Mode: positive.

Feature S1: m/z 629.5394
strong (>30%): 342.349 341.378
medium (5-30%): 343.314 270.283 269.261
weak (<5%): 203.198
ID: Best ion formula, uncertain: C41H71O4+. It comes off at 1023 s.

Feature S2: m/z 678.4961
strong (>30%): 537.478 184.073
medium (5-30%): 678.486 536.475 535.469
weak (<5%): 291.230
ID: Best ion formula, uncertain: C36H71NO8P+. What was isolated is the M+2 isotope of that ion. It comes off at 1088 s.

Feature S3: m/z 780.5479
strong (>30%): 597.484 575.503 [C37H67O4+] 146.982 [C2H5NaO4P+]
medium (5-30%): 780.550 [C42H80NNaO8P+ precursor] 721.478 [C39H71NaO8P+ loss of C3H9N]
ID: Likely formula C42H80NO8P ([M+Na]+, ion C42H80NNaO8P+). Class: Glycerophospholipids. It comes off at 1146 s.

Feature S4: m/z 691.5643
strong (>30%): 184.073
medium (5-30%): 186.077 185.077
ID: Reads as inorganic or metal-containing ion. This scan alone may not settle the call. It comes off at 1034 s.

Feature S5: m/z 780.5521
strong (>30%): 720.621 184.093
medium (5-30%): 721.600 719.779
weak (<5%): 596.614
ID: Best ion formula, uncertain: C44H79NO8P+. This scan alone may not settle the call. It comes off at 1037 s.

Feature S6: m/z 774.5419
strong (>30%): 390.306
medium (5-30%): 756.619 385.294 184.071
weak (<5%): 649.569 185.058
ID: Best ion formula, uncertain: C45H77NO7P+. This scan alone may not settle the call. It comes off at 1196 s.

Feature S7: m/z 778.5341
strong (>30%): 595.469 146.982 [C2H5NaO4P+]
medium (5-30%): 778.533 [C42H78NNaO8P+ precursor] 719.462 [C39H69NaO8P+ loss of C3H9N] 573.487 [C37H65O4+] 184.073
weak (<5%): 463.221 [C23H37NaO6P+]
ID: Best ion formula, uncertain: C42H78NNaO8P+. It comes off at 1081 s.

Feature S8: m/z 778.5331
strong (>30%): 778.534 [C42H78NNaO8P+ precursor] 719.461 [C39H69NaO8P+ loss of C3H9N] 595.469 146.982 [C2H5NaO4P+]
medium (5-30%): 573.487
ID: Best ion formula, uncertain: C42H78NNaO8P+. Class: Glycerophospholipids. It comes off at 1063 s.

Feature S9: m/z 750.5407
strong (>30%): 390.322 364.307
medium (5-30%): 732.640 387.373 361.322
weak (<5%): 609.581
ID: Best ion formula, uncertain: C43H77NO7P+. This scan alone may not settle the call. It comes off at 1222 s.

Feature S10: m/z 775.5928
strong (>30%): 716.595 [C41H83NO6P+ loss of CHNO2]
medium (5-30%): 715.909 592.602 [C39H78NO2+ loss of C3H6NO6P]
ID: Probably PC 34:2, C42H80NO8P, as [M+NH4]+. This scan alone may not settle the call. It comes off at 1168 s.

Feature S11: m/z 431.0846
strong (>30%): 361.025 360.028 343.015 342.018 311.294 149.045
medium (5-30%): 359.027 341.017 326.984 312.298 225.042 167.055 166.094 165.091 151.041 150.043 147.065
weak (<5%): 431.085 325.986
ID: Reads as metal adduct ion. It comes off at 993 s.

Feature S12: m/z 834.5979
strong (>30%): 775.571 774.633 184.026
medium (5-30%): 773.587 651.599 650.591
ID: Best ion formula, uncertain: C48H85NO8P+. This scan alone may not settle the call. Some main peaks are unassigned, so the spectrum may be mixed. It comes off at 1192 s.

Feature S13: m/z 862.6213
strong (>30%): 520.505 264.268 [C18H34N+]
medium (5-30%): 789.747 671.633 601.089 595.764 555.996 502.501 476.835 471.506 375.833 341.748 282.277 250.937 184.073 [C9H12O4+•] 176.886 166.884 120.887 105.852 104.107 [C5H14NO+] 90.986
ID: Likely formula C46H87NO13 ([M+H]+, ion C46H88NO13+). This scan alone may not settle the call. It comes off at 1103 s.

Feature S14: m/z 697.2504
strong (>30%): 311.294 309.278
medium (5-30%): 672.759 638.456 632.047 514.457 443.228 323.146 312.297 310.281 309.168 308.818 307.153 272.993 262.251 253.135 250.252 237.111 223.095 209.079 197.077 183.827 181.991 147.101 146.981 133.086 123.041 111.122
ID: By mass alone: 147.101 C7H15O3+, 133.086 C6H13O3+. No formula scored well. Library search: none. It comes off at 1005 s.

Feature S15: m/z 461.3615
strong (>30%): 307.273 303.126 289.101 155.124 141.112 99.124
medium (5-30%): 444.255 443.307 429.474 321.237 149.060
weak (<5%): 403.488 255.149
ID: Best ion formula, uncertain: C29H49O4+. This scan alone may not settle the call. Some main peaks are unassigned, so the spectrum may be mixed. It comes off at 1005 s.

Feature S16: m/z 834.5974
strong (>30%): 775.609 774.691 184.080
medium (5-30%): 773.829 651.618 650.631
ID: Best ion formula, uncertain: C48H85NO8P+. This scan alone may not settle the call. It comes off at 1212 s.

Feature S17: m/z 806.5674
strong (>30%): 746.599 184.061 [C8H10NO4+]
medium (5-30%): 747.572 745.811 622.549
ID: Likely formula C46H80NO8P ([M+H]+, ion C46H81NO8P+). Class: Glycerophospholipids. It comes off at 1074 s.

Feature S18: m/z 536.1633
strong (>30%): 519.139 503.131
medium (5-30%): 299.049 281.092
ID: Reads as siloxane background ion. This scan alone may not settle the call. It comes off at 1131 s.

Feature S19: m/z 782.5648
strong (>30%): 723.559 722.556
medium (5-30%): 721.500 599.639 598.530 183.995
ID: Best ion formula, uncertain: C44H81NO8P+. It comes off at 1144 s.

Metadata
Mass spectrometer: LTQ Velos ETD
Study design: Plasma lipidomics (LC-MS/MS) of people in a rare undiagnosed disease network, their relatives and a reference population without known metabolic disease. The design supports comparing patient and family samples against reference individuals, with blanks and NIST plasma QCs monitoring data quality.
Run type: pooled QC
Method: LC-MS/MS lipidomics positive mode
Data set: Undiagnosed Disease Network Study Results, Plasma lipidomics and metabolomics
